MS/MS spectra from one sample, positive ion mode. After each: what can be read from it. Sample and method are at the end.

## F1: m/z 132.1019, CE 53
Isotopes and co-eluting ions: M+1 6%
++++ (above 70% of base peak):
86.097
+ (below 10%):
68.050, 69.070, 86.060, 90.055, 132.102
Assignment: Tentatively Isoleucine, CCC(C)C(N)C(=O)O or a related isomer (C6H13NO2, [M+H]+). Class: Carboxylic acids and derivatives. Confidence 0.52. RT 1097 s.
Peak formulas, by exact mass: 132.102 C6H14NO2+ precursor | 90.055 C3H8NO2+ (C3H6 lost) | 86.097 C5H12N+ (CH2O2 lost) | 69.070 C5H9+ (CH5NO2 lost)
Candidates for C6H13NO2 [M+H]+, with the chance of each: Isoleucine, CCC(C)C(N)C(=O)O (0.34) | Leucine, CC(C)CC(N)C(=O)O (0.09) | Norleucine, CCCCC(N)C(=O)O (0.03) | none of these (0.54)

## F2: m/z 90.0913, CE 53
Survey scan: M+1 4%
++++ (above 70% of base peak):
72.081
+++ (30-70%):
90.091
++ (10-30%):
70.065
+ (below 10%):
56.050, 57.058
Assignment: Likely Dimethylethanolamine, CN(C)CCO (C4H11NO, [M+H]+). Class: Organonitrogen compounds. Confidence 0.77. RT 1097 s.
Peak formulas, by exact mass: 90.091 C4H12NO+ precursor | 72.081 C4H10N+ (H2O lost)
Candidates for C4H11NO [M+H]+, with the chance of each: Dimethylethanolamine, CN(C)CCO (0.77) | none of these (0.23)

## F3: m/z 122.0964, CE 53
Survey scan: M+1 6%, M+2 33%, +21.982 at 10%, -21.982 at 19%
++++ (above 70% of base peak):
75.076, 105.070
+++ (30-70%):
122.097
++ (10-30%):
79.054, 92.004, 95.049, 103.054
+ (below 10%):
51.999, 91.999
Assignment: Ion formula C8H12N+; adduct and structure open. RT 1098 s.

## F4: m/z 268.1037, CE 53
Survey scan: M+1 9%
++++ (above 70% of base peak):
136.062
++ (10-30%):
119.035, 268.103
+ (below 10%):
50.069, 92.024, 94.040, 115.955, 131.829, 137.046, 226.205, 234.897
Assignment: Likely Adenosine, Nc1ncnc2c1ncn2C1OC(CO)C(O)C1O (C10H13N5O4, [M+H]+). Class: Purine nucleosides. Confidence 0.84. RT 1098 s.
Peak formulas, by exact mass: 268.103 C10H14N5O4+ precursor | 137.046 C5H5N4O+ (C5H9NO3 lost) | 136.062 C5H6N5+ protonated adenine | 119.035 C5H3N4+ (C5H11NO4 lost) | 94.040 C4H4N3+ (C6H10N2O4 lost) | 92.024 C4H2N3+ (C6H12N2O4 lost)
Candidates for C10H13N5O4 [M+H]+, with the chance of each: Adenosine, Nc1ncnc2c1ncn2C1OC(CO)C(O)C1O (0.84) | none of these (0.16)

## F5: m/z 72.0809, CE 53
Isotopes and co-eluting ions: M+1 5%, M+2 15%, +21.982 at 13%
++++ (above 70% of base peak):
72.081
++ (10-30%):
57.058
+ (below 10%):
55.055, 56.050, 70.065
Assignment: Ion formula C4H10N+; adduct and structure open. Confidence 1.00. RT 1098 s.
Peak formulas, by exact mass: 72.081 C4H10N+ precursor | 56.050 C3H6N+ (CH4 lost) | 55.055 C4H7+ (NH3 lost)

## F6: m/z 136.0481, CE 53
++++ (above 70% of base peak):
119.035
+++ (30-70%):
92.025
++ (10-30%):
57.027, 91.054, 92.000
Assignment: Ion formula C4H7N3NaO+; adduct and structure open. This ion alone may not settle the call. The spectrum may be mixed. RT 1098 s.

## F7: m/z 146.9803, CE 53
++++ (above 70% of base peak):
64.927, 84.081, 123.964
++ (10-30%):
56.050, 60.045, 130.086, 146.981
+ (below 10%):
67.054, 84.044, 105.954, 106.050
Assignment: Reads as inorganic or metal-containing ion. Confidence 0.80. The spectrum may be mixed. RT 1101 s.

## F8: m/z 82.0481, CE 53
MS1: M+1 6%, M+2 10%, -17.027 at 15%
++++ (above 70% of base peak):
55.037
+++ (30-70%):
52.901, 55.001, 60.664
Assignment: Ion formula C4H5N2+; adduct and structure open. The selected precursor is its M+1 isotope peak. RT 1101 s.

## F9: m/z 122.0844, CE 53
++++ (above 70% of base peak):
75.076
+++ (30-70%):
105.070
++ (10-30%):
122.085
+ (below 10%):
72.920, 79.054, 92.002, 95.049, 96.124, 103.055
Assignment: No confident formula. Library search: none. The spectrum may be mixed. RT 1101 s.

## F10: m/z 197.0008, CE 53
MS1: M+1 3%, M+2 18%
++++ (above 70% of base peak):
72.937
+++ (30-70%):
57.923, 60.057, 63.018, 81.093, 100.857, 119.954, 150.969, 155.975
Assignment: Reads as inorganic or metal-containing ion. Confidence 0.65. RT 1101 s.

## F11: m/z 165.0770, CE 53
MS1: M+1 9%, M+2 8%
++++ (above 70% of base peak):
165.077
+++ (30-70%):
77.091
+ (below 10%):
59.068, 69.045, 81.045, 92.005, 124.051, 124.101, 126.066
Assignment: C7H9N4O+; most likely C7H8N4O as [M+H]+. No structure assigned. RT 1101 s.

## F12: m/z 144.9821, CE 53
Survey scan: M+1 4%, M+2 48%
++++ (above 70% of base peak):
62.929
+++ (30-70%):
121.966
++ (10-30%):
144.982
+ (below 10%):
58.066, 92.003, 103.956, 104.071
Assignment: Reads as inorganic or metal-containing ion. Confidence 0.80. RT 1104 s.

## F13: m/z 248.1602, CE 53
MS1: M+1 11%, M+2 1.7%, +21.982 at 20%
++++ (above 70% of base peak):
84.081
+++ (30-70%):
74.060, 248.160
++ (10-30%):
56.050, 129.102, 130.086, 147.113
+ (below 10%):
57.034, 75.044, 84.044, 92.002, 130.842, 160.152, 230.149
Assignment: Likely Thr-Lys, CC(O)C(N)C(=O)NC(CCCCN)C(=O)O or a close isomer (C10H21N3O4, [M+H]+). Confidence 0.72. RT 1104 s.
Peak formulas, by exact mass: 248.160 C10H22N3O4+ precursor | 147.113 C6H15N2O2+ (C4H7NO2 lost) | 130.086 C6H12NO2+ (C4H10N2O2 lost) | 129.102 C6H13N2O+ (C4H9NO3 lost) | 84.081 C5H10N+ (C5H12N2O4 lost) | 74.060 C3H8NO+ (C7H14N2O3 lost) | 57.034 C3H5O+ (C7H17N3O3 lost) | 56.050 C3H6N+ (C7H16N2O4 lost)
Candidates for C10H21N3O4 [M+H]+, with the chance of each: Thr-Lys, CC(O)C(N)C(=O)NC(CCCCN)C(=O)O (0.72) | none of these (0.28)

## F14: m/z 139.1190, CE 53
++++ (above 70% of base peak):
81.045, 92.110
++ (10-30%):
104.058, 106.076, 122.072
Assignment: No confident formula. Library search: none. RT 1104 s.

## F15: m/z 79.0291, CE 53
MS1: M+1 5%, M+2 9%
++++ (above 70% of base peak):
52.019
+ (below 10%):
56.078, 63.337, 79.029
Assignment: C4H3N2+; most likely C4H2N2 as [M+H]+. No structure assigned. This scan alone may not settle the call. Confidence 0.87. RT 1104 s.
Peak formulas, by exact mass: 79.029 C4H3N2+ precursor | 52.019 C3H2N+ (HCN lost)
Candidates for C4H2N2 [M+H]+, with the chance of each: fumaronitrile, N#CC=CC#N (0.33) | none of these (0.67)

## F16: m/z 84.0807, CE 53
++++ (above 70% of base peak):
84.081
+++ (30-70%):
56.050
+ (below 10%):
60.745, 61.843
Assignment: Ion formula C5H10N+; adduct and structure open. This scan alone may not settle the call. Confidence 0.98. The spectrum may be mixed. RT 1104 s.
Peak formulas, by exact mass: 84.081 C5H10N+ precursor | 56.050 C3H6N+ (C2H4 lost)
Candidates for C5H9N [M+H]+, with the chance of each: Pentanenitrile, CCCCC#N (0.14) | 2-Methylbutyronitrile, CCC(C)C#N (0.05) | none of these (0.81)

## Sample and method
Acquired on: Thermo Q Exactive Orbitrap
Preparation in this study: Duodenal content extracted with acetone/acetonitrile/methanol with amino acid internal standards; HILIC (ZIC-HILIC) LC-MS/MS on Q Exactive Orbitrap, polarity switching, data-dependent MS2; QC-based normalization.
Run type: pooled QC
This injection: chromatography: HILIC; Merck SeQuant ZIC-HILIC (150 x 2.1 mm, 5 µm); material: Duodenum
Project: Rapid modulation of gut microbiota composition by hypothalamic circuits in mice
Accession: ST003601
